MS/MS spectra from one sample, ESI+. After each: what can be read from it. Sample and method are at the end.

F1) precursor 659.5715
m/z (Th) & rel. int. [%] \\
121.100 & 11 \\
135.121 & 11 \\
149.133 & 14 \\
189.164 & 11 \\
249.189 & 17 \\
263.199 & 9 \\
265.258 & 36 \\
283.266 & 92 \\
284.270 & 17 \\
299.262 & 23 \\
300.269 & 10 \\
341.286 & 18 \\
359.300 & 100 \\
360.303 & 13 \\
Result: By mass alone: 121.100 C9H13+. No confident formula. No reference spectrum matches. Retention time: 9.4 min.

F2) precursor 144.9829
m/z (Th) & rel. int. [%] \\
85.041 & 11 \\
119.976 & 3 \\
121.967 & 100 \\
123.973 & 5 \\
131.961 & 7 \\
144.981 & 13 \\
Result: Tentative composition C5H2N2NaS+. This scan alone may not settle the call. Much of the strong signal is not assigned to this ion. Retention time: 9.5 min.

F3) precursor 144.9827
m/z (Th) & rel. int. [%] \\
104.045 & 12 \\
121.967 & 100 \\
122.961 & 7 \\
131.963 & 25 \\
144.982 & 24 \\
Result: Tentative composition C5H2N2NaS+. This scan alone may not settle the call. Much of the strong signal is not assigned to this ion. Retention time: 9.6 min.

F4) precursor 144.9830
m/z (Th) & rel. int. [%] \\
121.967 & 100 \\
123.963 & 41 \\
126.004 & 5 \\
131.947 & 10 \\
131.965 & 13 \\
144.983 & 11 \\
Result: Tentative composition C5H2N2NaS+. This scan alone may not settle the call. Much of the strong signal is not assigned to this ion. Retention time: 9.6 min.

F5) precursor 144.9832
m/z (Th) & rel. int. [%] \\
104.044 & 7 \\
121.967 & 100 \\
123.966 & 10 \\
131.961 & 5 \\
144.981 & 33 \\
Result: Tentative composition C5H2N2NaS+. This scan alone may not settle the call. Much of the strong signal is not assigned to this ion. Retention time: 9.6 min.

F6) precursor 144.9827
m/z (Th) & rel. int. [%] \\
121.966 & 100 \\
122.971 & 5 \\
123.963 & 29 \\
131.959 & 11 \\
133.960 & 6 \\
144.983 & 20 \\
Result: Tentative composition C5H2N2NaS+. This scan alone may not settle the call. Much of the strong signal is not assigned to this ion. Retention time: 9.6 min.

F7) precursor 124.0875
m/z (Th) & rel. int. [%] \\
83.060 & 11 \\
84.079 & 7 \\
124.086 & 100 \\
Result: Tentative composition C6H10N3+. This scan alone may not settle the call. Retention time: 9.6 min.
Assigned peaks: 124.086 = C6H10N3+ precursor | 84.079 = C5H10N+ (loss of CN2) | 83.060 = C4H7N2+ (loss of C2H3N)

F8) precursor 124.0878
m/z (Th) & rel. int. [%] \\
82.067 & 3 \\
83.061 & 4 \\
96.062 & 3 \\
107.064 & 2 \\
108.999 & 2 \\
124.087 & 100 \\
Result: Tentative composition C6H10N3+. This scan alone may not settle the call. Retention time: 9.6 min.

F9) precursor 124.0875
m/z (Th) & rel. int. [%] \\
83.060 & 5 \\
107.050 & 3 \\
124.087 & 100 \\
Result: Tentative composition C6H10N3+. This scan alone may not settle the call. Retention time: 9.8 min.
Assigned peaks: 124.087 = C6H10N3+ precursor | 83.060 = C4H7N2+ (loss of C2H3N)

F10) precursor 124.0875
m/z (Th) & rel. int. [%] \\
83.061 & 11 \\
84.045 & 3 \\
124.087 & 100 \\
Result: Tentative composition C6H10N3+. This scan alone may not settle the call. Retention time: 9.9 min.
Assigned peaks: 124.087 = C6H10N3+ precursor | 83.061 = C4H7N2+ (loss of C2H3N)

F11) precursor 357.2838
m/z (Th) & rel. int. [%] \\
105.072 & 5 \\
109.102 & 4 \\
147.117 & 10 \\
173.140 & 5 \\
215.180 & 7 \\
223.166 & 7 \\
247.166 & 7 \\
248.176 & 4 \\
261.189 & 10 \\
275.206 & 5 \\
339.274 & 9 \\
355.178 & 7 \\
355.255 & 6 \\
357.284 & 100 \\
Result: Mass differences fit H2O to 339.274. No confident formula. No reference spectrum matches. Retention time: 9.9 min.

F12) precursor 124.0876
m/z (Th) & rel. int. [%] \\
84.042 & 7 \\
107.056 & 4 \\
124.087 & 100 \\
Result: Tentative composition C6H10N3+. This scan alone may not settle the call. Retention time: 10.0 min.

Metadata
Organism or sample type: Homo sapiens
Mass spectrometer: maXis
Method: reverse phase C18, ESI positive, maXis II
Extract: methanol-water (1:1)
Material: feces
Clinical group: healthy
Data set: twin study
Tags: fecal, NAFLD, twins
MassIVE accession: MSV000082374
